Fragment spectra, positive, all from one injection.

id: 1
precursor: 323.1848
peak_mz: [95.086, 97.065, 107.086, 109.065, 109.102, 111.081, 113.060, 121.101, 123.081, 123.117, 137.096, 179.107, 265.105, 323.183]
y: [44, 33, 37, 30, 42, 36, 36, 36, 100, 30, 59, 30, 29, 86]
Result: Formula candidates: C18H27O5+ (87% of fragment height); C16H28NaO5+ (100% of fragment height). Top candidate: [M+H]+ of C18H26O5. If C18H27O5+: fragment formulas: 179.107 C11H15O2+, 113.060 C6H9O2+, 111.081 C7H11O+, 109.102 C8H13+, 109.065 C7H9O+, 107.086 C8H11+, 97.065 C6H9O+, 95.086 C7H11+. tR 9.3 min.

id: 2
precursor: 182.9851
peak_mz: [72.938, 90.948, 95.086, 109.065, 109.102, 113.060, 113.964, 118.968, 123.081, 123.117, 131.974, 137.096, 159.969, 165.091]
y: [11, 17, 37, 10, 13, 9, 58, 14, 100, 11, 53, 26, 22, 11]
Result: Likely inorganic or metal-containing ion. tR 9.6 min.

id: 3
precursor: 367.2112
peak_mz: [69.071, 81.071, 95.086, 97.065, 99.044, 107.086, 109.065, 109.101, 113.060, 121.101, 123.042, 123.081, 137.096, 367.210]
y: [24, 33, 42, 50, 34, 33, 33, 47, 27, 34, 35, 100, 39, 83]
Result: Ion formula probably C20H31O6+. tR 9.3 min.
Fragment ions: 69.071: C5H9+; 81.071: C6H9+; 95.086: C7H11+; 97.065: C6H9O+; 99.044: C5H7O2+; 107.086: C8H11+; 109.065: C7H9O+; 109.101: C8H13+; 113.060: C6H9O2+; 367.210: C20H31O6+ precursor

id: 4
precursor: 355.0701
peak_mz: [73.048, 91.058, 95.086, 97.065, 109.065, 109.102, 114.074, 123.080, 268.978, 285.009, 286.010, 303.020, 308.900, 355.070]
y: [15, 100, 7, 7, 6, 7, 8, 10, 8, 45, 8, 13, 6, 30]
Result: Likely siloxane background ion. tR 9.5 min.

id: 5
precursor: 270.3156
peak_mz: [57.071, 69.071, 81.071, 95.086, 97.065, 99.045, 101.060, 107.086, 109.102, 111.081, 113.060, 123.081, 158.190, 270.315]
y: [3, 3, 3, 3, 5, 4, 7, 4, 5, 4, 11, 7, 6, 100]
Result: Ion formula probably C18H40N+. This spectrum alone may not be enough to confirm it. tR 9.3 min.

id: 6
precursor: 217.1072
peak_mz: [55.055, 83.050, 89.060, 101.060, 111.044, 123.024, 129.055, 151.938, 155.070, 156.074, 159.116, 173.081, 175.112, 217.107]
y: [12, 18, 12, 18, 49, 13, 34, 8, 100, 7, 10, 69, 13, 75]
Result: [M+H]+ of C10H16O5; a weak lead is Lactone G (AA-DEG), O=C1CCCCC(=O)OCCOCCO1 or something close to it. tR 9.5 min.
Fragment ions: 55.055: C4H7+ loss of C6H10O5; 83.050: C5H7O+ loss of C5H10O4; 89.060: C4H9O2+ loss of C6H8O3; 101.060: C5H9O2+ loss of C5H8O3; 111.044: C6H7O2+ loss of C4H10O3; 129.055: C6H9O3+ loss of C4H8O2; 155.070: C8H11O3+ loss of C2H6O2; 173.081: C8H13O4+ loss of C2H4O; 217.107: C10H17O5+ precursor
Ranked candidates for C10H16O5 [M+H]+: Lactone G (AA-DEG), O=C1CCCCC(=O)OCCOCCO1: 0.40; not listed: 0.60

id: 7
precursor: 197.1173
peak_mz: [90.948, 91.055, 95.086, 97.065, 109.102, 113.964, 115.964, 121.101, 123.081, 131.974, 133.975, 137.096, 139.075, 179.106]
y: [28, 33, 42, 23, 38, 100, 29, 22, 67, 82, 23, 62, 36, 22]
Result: Ion formula C11H17O3+; adduct and structure open. tR 9.7 min.
Fragment ions: 91.055: C7H7+ loss of C4H10O3; 95.086: C7H11+ loss of C4H6O3; 97.065: C6H9O+ loss of C5H8O2; 109.102: C8H13+ loss of C3H4O3; 139.075: C8H11O2+ loss of C3H6O; 179.106: C11H15O2+ loss of H2O

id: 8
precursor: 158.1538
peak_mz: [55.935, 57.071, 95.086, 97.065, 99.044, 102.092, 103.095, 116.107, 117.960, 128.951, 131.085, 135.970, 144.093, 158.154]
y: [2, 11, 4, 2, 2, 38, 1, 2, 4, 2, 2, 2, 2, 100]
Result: Ion C9H20NO+, likely [M+H]+ of C9H19NO; structure open. A better scan would help confirm this. tR 9.3 min.
Fragment ions: 57.071: C4H9+ loss of C5H11NO; 95.086: C7H11+ loss of C2H9NO; 102.092: C5H12NO+ loss of C4H8; 116.107: C6H14NO+ loss of C3H6; 158.154: C9H20NO+ precursor

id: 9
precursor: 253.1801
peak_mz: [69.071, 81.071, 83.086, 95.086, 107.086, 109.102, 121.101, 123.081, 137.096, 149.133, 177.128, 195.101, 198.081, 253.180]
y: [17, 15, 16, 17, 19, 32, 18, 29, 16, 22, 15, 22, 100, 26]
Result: Ion formula C15H25O3+; adduct and structure open. tR 9.6 min.
Fragment ions: 69.071: C5H9+ loss of C10H16O3; 81.071: C6H9+ loss of C9H16O3; 83.086: C6H11+ loss of C9H14O3; 95.086: C7H11+ loss of C8H14O3; 107.086: C8H11+ loss of C7H14O3; 109.102: C8H13+ loss of C7H12O3; 149.133: C11H17+ loss of C4H8O3; 177.128: C12H17O+ loss of C3H8O2; 195.101: C11H15O3+ loss of C4H10; 253.180: C15H25O3+ precursor

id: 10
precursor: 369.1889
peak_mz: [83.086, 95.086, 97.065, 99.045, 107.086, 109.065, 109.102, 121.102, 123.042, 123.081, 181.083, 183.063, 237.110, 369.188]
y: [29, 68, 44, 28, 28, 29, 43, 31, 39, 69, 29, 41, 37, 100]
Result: Ion formula probably C17H30NaO7+. Another ion of the same compound would help confirm this. tR 9.5 min.
Fragment ions: 83.086: C6H11+; 95.086: C7H11+; 97.065: C6H9O+; 99.045: C5H7O2+; 107.086: C8H11+; 109.065: C7H9O+; 109.102: C8H13+; 123.042: C5H8NaO2+; 181.083: C8H14NaO3+ loss of C9H16O4; 183.063: C7H12NaO4+ loss of C10H18O3; 237.110: C11H18NaO4+ loss of C6H12O3; 369.188: C17H30NaO7+ precursor

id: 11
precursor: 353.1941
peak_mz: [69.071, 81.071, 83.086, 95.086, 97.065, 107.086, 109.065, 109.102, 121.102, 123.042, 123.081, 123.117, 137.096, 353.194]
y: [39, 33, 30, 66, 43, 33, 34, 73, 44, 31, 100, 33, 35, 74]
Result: Fragments with one fitting formula: 109.102 C8H13+, 107.086 C8H11+, 95.086 C7H11+, 83.086 C6H11+, 81.071 C6H9+, 69.071 C5H9+. tR 9.6 min.

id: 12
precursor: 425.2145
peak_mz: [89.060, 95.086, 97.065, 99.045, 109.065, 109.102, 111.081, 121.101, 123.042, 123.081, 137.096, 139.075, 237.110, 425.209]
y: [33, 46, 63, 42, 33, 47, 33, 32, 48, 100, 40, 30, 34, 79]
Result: Fragments with one fitting formula: 109.102 C8H13+, 95.086 C7H11+, 89.060 C4H9O2+. Possible markers: 89.060 (polyethylene glycol unit). Formula candidates: C20H34NaO8+ (100% of fragment height). tR 9.6 min.

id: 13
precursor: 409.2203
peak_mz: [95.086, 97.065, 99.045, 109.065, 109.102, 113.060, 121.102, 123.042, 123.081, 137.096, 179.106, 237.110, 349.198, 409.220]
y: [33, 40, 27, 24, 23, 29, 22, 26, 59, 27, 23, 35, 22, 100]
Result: Ion formula probably C20H34NaO7+. tR 9.2 min.
Fragment ions: 95.086: C7H11+; 97.065: C6H9O+; 99.045: C5H7O2+; 109.065: C7H9O+; 109.102: C8H13+; 113.060: C6H9O2+; 123.042: C5H8NaO2+; 237.110: C11H18NaO4+ loss of C9H16O3; 349.198: C18H30NaO5+ loss of C2H4O2; 409.220: C20H34NaO7+ precursor

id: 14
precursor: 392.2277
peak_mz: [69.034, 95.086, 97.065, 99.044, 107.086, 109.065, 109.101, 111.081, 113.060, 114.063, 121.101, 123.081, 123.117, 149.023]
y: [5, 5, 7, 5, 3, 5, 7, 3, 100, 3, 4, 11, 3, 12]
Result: Ion formula probably C18H34NO8+. tR 9.7 min.
Fragment ions: 69.034: C4H5O+; 95.086: C7H11+; 97.065: C6H9O+; 99.044: C5H7O2+; 109.065: C7H9O+; 109.101: C8H13+; 113.060: C6H9O2+; 149.023: C8H5O3+
Ranked candidates for C18H30O8 [M+NH4]+: C=C(C)C(=O)OCCOCCOCCOCCOCCOC(=O)C(=C)C: 0.15; not listed: 0.85

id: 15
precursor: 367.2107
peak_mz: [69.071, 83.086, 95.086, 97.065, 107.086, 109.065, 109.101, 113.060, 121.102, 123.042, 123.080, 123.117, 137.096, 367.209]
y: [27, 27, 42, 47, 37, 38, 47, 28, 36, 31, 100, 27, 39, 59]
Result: Fragments with one fitting formula: 109.101 C8H13+, 107.086 C8H11+, 95.086 C7H11+, 83.086 C6H11+, 69.071 C5H9+. Formula candidates: C18H32NaO6+ (100% of fragment height). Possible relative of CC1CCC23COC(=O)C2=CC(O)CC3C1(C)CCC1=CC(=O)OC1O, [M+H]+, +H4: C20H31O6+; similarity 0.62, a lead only. tR 9.7 min.

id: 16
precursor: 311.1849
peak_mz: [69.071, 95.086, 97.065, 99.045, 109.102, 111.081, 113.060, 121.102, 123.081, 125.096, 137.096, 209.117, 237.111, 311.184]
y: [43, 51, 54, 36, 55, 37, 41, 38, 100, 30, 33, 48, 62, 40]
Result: Ion C17H27O5+, likely [M+H]+ of C17H26O5; structure open. A better scan would help confirm this. tR 9.5 min.
Fragment ions: 69.071: C5H9+; 95.086: C7H11+; 97.065: C6H9O+; 99.045: C5H7O2+; 109.102: C8H13+; 111.081: C7H11O+; 113.060: C6H9O2+ loss of C11H18O3; 209.117: C12H17O3+ loss of C5H10O2; 311.184: C17H27O5+ precursor

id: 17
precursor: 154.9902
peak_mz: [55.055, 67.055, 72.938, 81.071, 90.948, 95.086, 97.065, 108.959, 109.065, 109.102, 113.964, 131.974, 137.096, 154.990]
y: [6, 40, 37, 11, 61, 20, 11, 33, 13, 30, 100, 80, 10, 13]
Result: Likely iron adduct ion: FeC4H7N2O+. tR 9.2 min.

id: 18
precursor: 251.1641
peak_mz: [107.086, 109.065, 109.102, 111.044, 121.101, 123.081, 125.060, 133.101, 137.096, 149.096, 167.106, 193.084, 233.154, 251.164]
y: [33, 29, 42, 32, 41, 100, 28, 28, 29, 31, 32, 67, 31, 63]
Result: Ion C15H23O3+, likely [M+H]+ of C15H22O3; structure open. tR 9.2 min.
Fragment ions: 107.086: C8H11+ loss of C7H12O3; 109.065: C7H9O+ loss of C8H14O2; 109.102: C8H13+ loss of C7H10O3; 111.044: C6H7O2+ loss of C9H16O; 125.060: C7H9O2+ loss of C8H14O; 133.101: C10H13+ loss of C5H10O3; 149.096: C10H13O+ loss of C5H10O2; 167.106: C10H15O2+ loss of C5H8O; 233.154: C15H21O2+ loss of H2O; 251.164: C15H23O3+ precursor

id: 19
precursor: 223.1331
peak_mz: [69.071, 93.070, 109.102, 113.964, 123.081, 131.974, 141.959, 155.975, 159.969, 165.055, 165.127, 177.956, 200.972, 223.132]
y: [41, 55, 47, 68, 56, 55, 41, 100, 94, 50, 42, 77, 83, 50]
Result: Ion formula probably C13H19O3+. tR 9.6 min.
Fragment ions: 69.071: C5H9+ loss of C8H10O3; 93.070: C7H9+ loss of C6H10O3; 109.102: C8H13+ loss of C5H6O3; 165.055: C9H9O3+ loss of C4H10; 165.127: C11H17O+ loss of C2H2O2; 223.132: C13H19O3+ precursor

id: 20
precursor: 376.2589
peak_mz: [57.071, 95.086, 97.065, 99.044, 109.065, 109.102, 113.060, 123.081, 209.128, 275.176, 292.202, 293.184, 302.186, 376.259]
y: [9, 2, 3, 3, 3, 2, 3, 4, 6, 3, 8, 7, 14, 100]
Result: Ion C21H34N3O3+, likely [M+H]+ of C21H33N3O3; structure open. tR 9.7 min.
Fragment ions: 57.071: C4H9+; 95.086: C7H11+; 97.065: C6H9O+; 99.044: C5H7O2+; 109.065: C7H9O+; 109.102: C8H13+; 113.060: C6H9O2+; 209.128: C11H17N2O2+ loss of C10H17NO; 275.176: C16H23N2O2+ loss of C5H11NO; 292.202: C16H26N3O2+ loss of C5H8O; 302.186: C17H24N3O2+ loss of C4H10O; 376.259: C21H34N3O3+ precursor
Ranked candidates for C21H33N3O3 [M+H]+: CC(C)(C)C(=O)Nc1cc(NC(=O)C(C)(C)C)cc(NC(=O)C(C)(C)C)c1: 0.38; 16-[(aminocarbonyl)hydrazono]stachan-18-oic acid, CC12CCC3C(CCC4C(C)(C(=O)O)CCCC34C)(CC1=NNC(N)=O)C2: 0.20; not listed: 0.42

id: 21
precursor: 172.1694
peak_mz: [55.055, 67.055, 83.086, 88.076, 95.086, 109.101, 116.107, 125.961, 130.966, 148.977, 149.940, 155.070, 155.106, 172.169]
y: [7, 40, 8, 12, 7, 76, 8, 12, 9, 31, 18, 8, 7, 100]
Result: Ion C10H22NO+, likely [M+H]+ of C10H21NO; structure open. tR 9.3 min.
Fragment ions: 55.055: C4H7+ loss of C6H15NO; 67.055: C5H7+ loss of C5H15NO; 83.086: C6H11+ loss of C4H11NO; 88.076: C4H10NO+ loss of C6H12; 95.086: C7H11+ loss of C3H11NO; 109.101: C8H13+ loss of C2H9NO; 116.107: C6H14NO+ loss of C4H8; 172.169: C10H22NO+ precursor

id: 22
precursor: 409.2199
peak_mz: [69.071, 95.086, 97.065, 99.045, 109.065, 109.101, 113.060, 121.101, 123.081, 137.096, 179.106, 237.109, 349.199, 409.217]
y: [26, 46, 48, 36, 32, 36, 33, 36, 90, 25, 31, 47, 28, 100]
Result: Neutral losses: C2H4O2 to 349.199. Fragments with one fitting formula: 109.101 C8H13+, 95.086 C7H11+, 69.071 C5H9+. Formula candidates: C20H34NaO7+ (100% of fragment height). tR 9.6 min.

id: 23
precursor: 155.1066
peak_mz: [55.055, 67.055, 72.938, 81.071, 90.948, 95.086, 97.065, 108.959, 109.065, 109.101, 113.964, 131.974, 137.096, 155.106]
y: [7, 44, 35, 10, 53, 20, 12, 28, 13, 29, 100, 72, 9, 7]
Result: Ion C9H15O2+, likely [M+H]+ of C9H14O2; structure open. Much of the strong signal is not assigned to this ion. tR 9.5 min.

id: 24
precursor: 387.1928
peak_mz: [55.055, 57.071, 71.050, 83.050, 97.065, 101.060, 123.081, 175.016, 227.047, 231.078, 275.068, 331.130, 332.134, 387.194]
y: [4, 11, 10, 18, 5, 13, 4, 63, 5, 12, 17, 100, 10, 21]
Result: Ion formula probably C21H27N2O5+. tR 9.3 min.
Fragment ions: 57.071: C4H9+; 71.050: C4H7O+; 83.050: C5H7O+; 97.065: C6H9O+; 101.060: C5H9O2+; 227.047: C12H7N2O3+ loss of C9H20O2; 231.078: C12H11N2O3+ loss of C9H16O2; 275.068: C13H11N2O5+ loss of C8H16; 331.130: C17H19N2O5+ loss of C4H8; 387.194: C21H27N2O5+ precursor

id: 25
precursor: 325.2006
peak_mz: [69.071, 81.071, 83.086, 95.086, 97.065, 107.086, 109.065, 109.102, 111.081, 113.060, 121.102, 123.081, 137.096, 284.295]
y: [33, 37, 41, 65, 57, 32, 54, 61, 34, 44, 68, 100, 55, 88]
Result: Ion formula probably C18H29O5+. A better scan would help confirm this. tR 9.4 min.
Fragment ions: 69.071: C5H9+; 81.071: C6H9+; 83.086: C6H11+; 95.086: C7H11+; 97.065: C6H9O+; 107.086: C8H11+; 109.065: C7H9O+; 109.102: C8H13+; 111.081: C7H11O+; 113.060: C6H9O2+

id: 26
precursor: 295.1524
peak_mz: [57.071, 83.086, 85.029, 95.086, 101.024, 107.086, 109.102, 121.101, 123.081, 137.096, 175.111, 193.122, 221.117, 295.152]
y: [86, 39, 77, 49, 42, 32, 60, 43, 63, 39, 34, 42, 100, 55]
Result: Ion formula probably C14H24NaO5+. Another ion of the same compound would help confirm this. tR 9.7 min.
Fragment ions: 57.071: C4H9+; 83.086: C6H11+; 85.029: C4H5O2+; 95.086: C7H11+; 101.024: C4H5O3+ loss of C10H19NaO2; 107.086: C8H11+ loss of C6H13NaO5; 109.102: C8H13+ loss of C6H11NaO5; 175.111: C12H15O+ loss of C2H9NaO4; 295.152: C14H24NaO5+ precursor

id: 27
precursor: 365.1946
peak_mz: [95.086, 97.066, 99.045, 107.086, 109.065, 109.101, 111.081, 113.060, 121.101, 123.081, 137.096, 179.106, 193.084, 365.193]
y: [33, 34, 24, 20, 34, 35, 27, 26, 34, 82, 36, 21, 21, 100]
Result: Ion formula probably C18H30NaO6+. Another ion of the same compound would help confirm this. tR 9.5 min.
Fragment ions: 95.086: C7H11+; 97.066: C6H9O+; 99.045: C5H7O2+; 107.086: C8H11+; 109.065: C7H9O+; 109.101: C8H13+; 111.081: C7H11O+; 113.060: C6H9O2+; 193.084: C9H14NaO3+ loss of C9H16O3; 365.193: C18H30NaO6+ precursor

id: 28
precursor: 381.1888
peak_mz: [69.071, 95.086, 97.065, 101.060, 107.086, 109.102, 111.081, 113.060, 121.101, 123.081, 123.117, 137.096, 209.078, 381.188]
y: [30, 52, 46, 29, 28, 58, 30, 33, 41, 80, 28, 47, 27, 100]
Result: Ion C18H30NaO7+, likely [M+Na]+ of C18H30O7; structure open. tR 9.7 min.
Fragment ions: 69.071: C5H9+; 95.086: C7H11+; 97.065: C6H9O+; 101.060: C5H9O2+; 107.086: C8H11+; 109.102: C8H13+; 111.081: C7H11O+; 113.060: C6H9O2+; 209.078: C9H14NaO4+ loss of C9H16O3; 381.188: C18H30NaO7+ precursor

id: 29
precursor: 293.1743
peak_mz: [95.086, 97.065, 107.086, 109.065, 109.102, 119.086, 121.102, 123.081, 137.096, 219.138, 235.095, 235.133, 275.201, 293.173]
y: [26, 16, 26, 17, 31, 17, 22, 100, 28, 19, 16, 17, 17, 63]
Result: Ion C17H25O4+, likely [M+H]+ of C17H24O4; structure open. tR 9.3 min.
Fragment ions: 95.086: C7H11+ loss of C10H14O4; 97.065: C6H9O+ loss of C11H16O3; 107.086: C8H11+ loss of C9H14O4; 109.065: C7H9O+ loss of C10H16O3; 109.102: C8H13+ loss of C9H12O4; 119.086: C9H11+ loss of C8H14O4; 219.138: C14H19O2+ loss of C3H6O2; 235.133: C14H19O3+ loss of C3H6O; 293.173: C17H25O4+ precursor

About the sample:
Method: laboratory 12
Run type: blank
Data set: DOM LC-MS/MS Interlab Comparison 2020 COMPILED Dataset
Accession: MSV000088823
